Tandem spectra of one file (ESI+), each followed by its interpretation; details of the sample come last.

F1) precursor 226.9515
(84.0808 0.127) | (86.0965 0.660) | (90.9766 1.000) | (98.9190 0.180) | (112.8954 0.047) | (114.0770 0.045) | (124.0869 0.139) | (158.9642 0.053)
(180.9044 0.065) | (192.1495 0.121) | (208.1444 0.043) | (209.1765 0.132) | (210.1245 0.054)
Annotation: Probably not a sample metabolite as such: salt cluster ion, C3H3O6Na4+. (p = 0.97). Elutes at 0.2 min.

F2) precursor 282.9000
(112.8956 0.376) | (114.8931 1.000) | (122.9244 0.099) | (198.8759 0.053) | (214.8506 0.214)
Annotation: Likely inorganic or metal-containing ion. (p = 0.65). Elutes at 0.2 min.

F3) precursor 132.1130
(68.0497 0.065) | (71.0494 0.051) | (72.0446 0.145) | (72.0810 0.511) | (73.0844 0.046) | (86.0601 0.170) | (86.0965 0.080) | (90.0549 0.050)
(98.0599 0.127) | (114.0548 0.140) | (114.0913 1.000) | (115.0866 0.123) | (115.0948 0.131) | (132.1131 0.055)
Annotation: Likely formula C5H13N3O ([M+H]+, ion C5H14N3O+). Some main peaks are unassigned, so the spectrum may be mixed. Elutes at 0.2 min.

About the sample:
Sample origin: Homo sapiens
Instrument: Q Exactive
Preparation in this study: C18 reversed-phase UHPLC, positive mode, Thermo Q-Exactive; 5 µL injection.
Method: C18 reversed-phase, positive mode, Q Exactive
Time: 19:00
Project: SEED - - part 1 Jan 2018
